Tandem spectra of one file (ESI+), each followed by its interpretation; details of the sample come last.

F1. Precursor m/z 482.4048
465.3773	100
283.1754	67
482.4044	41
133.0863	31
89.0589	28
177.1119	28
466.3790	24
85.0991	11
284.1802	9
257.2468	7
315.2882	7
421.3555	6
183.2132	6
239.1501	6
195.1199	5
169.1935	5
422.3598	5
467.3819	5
C25H56NO7+; most likely C25H52O7 as [M+NH4]+. No structure assigned. Class: Organooxygen compounds. (p = 0.88). Eluted at 6.7 min.
Fragment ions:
  257.2468 = C16H33O2+
  283.1754 = C12H27O7+
  465.3773 = C25H53O7+
  482.4044 = C25H56NO7+ precursor
Structure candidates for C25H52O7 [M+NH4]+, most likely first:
  CCCCCCCCCCCCCOCCOCCOCCOCCOCCOCCO 0.33
  CC(C)CCCCCCCCCCOCCOCCOCCOCCOCCOCCO 0.15
  none of these 0.52

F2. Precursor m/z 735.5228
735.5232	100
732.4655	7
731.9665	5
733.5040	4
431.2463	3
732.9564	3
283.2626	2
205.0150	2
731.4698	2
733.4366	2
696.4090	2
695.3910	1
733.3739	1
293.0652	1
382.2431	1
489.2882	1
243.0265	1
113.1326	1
Tentative composition C37H76NaO12+. Another ion of the same compound would help confirm this. Eluted at 6.8 min.

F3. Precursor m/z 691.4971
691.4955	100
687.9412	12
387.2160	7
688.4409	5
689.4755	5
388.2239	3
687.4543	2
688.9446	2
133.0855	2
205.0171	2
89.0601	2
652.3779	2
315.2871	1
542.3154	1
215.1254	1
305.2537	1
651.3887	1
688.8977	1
Fragments with one fitting formula: 133.0855 C6H13O3+, 89.0601 C4H9O2+. Eluted at 6.8 min.

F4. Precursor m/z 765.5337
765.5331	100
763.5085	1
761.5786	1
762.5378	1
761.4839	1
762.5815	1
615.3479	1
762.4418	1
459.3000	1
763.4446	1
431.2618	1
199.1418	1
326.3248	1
Tentative composition C38H78NaO13+. Another ion of the same compound would help confirm this. Eluted at 6.8 min.

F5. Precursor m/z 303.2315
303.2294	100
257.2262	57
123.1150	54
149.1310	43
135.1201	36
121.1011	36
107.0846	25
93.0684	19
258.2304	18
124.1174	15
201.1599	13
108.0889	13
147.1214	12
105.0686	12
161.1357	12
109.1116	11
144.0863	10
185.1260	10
The ion is C20H31O2+. Eluted at 6.8 min.

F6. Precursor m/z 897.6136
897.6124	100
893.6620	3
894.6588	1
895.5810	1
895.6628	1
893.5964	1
Tentative composition C44H90NaO16+. Another ion of the same compound would help confirm this. Eluted at 6.8 min.

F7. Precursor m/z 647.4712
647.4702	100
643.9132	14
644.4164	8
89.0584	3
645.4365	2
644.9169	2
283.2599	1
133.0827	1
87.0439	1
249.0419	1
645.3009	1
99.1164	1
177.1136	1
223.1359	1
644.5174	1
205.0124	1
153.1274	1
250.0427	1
Fragments with one fitting formula: 99.1164 C7H15+, 87.0439 C4H7O2+. Eluted at 6.8 min.

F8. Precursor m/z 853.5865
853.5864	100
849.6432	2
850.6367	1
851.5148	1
Tentative composition C42H86NaO15+. Another ion of the same compound would help confirm this. Eluted at 6.8 min.

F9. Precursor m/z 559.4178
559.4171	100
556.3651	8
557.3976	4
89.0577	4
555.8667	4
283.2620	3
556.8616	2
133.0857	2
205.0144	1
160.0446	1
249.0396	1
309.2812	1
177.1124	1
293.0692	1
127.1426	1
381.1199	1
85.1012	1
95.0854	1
Fragments with one fitting formula: 133.0857 C6H13O3+, 95.0854 C7H11+, 85.1012 C6H13+. Eluted at 6.9 min.

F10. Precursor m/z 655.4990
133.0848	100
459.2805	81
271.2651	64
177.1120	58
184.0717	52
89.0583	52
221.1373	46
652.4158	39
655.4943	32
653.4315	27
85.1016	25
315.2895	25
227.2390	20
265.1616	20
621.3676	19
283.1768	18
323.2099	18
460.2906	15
Fragments with one fitting formula: 85.1016 C6H13+. Eluted at 6.9 min.

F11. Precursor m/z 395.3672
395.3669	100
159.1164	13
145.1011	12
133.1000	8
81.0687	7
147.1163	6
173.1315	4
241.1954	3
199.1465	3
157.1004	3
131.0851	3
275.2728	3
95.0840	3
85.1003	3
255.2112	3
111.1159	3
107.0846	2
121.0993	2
Tentative composition C29H47+. Class: Steroids and steroid derivatives. (p = 0.88). Eluted at 7.0 min.
Fragment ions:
  81.0687 = C6H9+
  85.1003 = C6H13+
  107.0846 = C8H11+
  111.1159 = C8H15+
  131.0851 = C10H11+
  133.1000 = C10H13+
  145.1011 = C11H13+
  147.1163 = C11H15+
  157.1004 = C12H13+
  159.1164 = C12H15+
  173.1315 = C13H17+
  241.1954 = C18H25+
  275.2728 = C20H35+
  395.3669 = C29H47+ precursor
Structure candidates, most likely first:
  Ikshusterol, CCC(CCC(C)C1CCC2C3C(O)C=C4CC(O)CCC4(C)C3CCC12C)C(C)C as [M+H-2H2O]+ 0.19
  Stigmast-4-ene-3,6-diol, CCC(CCC(C)C1CCC2C3CC(O)C4=CC(O)CCC4(C)C3CCC12C)C(C)C as [M+H-2H2O]+ 0.04
  CCC(CCC(C)C1CCC2C3C=CC4=CC=CCC4(C)C3CCC12C)C(C)C as [M+H]+ 0.04
  none of these 0.73

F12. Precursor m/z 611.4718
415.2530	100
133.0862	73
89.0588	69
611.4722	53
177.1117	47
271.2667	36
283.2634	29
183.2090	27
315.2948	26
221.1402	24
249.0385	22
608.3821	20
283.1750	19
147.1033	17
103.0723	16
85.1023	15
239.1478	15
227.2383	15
Tentative composition C32H67O10+. (p = 0.67). Eluted at 7.0 min.
Fragment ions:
  89.0588 = C4H9O2+
  133.0862 = C6H13O3+
  177.1117 = C8H17O4+
  239.1478 = C10H23O6+
  283.1750 = C12H27O7+
  283.2634 = C18H35O2+
  415.2530 = C18H39O10+
  611.4722 = C32H67O10+ precursor
Structure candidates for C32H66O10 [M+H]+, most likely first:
  CCCCCCCCCCCCCCOCCOCCOCCOCCOCCOCCOCCOCCOCCO 0.35
  none of these 0.65

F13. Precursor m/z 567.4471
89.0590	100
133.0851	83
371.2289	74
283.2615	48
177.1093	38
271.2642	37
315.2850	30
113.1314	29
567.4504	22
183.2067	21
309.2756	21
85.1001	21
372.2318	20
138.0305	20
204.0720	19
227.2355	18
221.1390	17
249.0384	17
C30H63O9+; most likely C30H62O9 as [M+H]+. No structure assigned. Eluted at 7.0 min.

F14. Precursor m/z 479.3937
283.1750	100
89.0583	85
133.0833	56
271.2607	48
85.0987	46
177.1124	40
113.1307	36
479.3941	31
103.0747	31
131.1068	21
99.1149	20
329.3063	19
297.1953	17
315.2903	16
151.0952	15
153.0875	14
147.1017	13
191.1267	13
Tentative composition C26H55O7+. This scan alone may not settle the call. Eluted at 7.0 min.

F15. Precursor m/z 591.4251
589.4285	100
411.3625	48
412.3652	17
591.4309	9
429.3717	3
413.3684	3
C35H59O7+; most likely C35H58O7 as [M+H]+. No structure assigned. Some main peaks are unassigned, so the spectrum may be mixed. Eluted at 7.0 min.

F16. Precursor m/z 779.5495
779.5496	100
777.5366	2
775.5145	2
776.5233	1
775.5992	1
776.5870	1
Tentative composition C39H80NaO13+. Another ion of the same compound would help confirm this. Eluted at 7.1 min.

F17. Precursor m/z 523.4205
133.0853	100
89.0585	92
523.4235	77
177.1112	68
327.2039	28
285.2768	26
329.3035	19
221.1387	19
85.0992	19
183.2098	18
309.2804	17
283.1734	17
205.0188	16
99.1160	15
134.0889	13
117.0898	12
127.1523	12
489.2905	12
Fragments with one fitting formula: 99.1160 C7H15+. Eluted at 7.1 min.

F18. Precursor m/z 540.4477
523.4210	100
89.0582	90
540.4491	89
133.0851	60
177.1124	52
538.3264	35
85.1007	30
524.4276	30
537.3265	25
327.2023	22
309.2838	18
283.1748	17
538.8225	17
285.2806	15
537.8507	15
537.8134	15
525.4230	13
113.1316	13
Tentative composition C28H62NO8+. This scan alone may not settle the call. Eluted at 7.1 min.

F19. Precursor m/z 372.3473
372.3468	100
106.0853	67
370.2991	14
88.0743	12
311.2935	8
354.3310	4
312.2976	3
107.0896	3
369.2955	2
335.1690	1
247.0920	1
Tentatively N,N-bis(2-hydroxyethyl)octadecanamide, CCCCCCCCCCCCCCCCCC(=O)N(CCO)CCO or a related isomer (C22H45NO3, [M+H]+). Class: Fatty Acyls. This scan alone may not settle the call. (p = 0.62). Eluted at 7.1 min.
Fragment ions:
  106.0853 = C4H12NO2+
  311.2935 = C20H39O2+
  372.3468 = C22H46NO3+ precursor
Structure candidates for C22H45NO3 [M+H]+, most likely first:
  N,N-bis(2-hydroxyethyl)octadecanamide, CCCCCCCCCCCCCCCCCC(=O)N(CCO)CCO 0.62
  none of these 0.38

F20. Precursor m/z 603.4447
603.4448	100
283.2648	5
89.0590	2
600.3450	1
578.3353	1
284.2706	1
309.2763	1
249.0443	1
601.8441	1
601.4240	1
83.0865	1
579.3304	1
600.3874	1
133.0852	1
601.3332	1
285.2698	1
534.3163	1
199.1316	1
Tentative composition C31H64NaO9+. Another ion of the same compound would help confirm this. Eluted at 7.1 min.

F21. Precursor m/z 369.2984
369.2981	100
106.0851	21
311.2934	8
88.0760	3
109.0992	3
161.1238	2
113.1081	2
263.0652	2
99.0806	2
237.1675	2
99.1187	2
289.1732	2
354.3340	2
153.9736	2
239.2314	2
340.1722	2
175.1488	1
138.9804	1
Tentative composition C20H42NaO4+. Another ion of the same compound would help confirm this. Eluted at 7.1 min.

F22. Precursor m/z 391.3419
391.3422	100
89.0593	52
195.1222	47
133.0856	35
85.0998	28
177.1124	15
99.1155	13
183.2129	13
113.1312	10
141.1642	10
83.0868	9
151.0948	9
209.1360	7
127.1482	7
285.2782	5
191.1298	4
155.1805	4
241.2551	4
C22H47O5+; most likely C22H46O5 as [M+H]+. No structure assigned. This scan alone may not settle the call. (p = 0.76). Eluted at 7.2 min.
Fragment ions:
  113.1312 = C8H17+
  127.1482 = C9H19+
  141.1642 = C10H21+
  195.1222 = C8H19O5+
  285.2782 = C18H37O2+
  391.3422 = C22H47O5+ precursor
Structure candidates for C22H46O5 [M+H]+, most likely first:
  2-[2-[2-(2-tetradecoxyethoxy)ethoxy]ethoxy]ethanol, CCCCCCCCCCCCCCOCCOCCOCCOCCO 0.30
  1-[2-[2-[2-(2-hexoxyethoxy)ethoxy]ethoxy]ethoxy]octane, CCCCCCCCOCCOCCOCCOCCOCCCCCC 0.06
  2-[2-[2-(2-tetradecan-6-yloxyethoxy)ethoxy]ethoxy]ethanol, CCCCCCCCC(CCCCC)OCCOCCOCCOCCO 0.05
  1-[2-[2-[2-(2-heptoxyethoxy)ethoxy]ethoxy]ethoxy]heptane, CCCCCCCOCCOCCOCCOCCOCCCCCCC 0.04
  3-[2-[2-(2-tridecoxyethoxy)ethoxy]ethoxy]propan-1-ol, CCCCCCCCCCCCCOCCOCCOCCOCCCO 0.04
  none of these 0.51

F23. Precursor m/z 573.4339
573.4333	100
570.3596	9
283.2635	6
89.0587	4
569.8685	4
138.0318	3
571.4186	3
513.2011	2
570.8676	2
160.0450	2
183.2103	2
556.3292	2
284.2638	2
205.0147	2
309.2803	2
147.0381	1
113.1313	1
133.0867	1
Fragments with one fitting formula: 89.0587 C4H9O2+. Eluted at 7.2 min.

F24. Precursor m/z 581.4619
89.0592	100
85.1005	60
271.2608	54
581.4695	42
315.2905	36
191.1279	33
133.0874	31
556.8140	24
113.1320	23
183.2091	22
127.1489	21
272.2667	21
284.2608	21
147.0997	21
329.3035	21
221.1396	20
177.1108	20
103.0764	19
Tentative composition C31H65O9+. This scan alone may not settle the call. Eluted at 7.2 min.

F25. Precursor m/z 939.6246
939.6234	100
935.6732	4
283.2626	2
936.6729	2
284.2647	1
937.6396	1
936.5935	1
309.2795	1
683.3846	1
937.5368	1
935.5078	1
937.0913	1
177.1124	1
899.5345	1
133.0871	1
Tentative composition C46H92NaO17+. This scan alone may not settle the call. Eluted at 7.2 min.
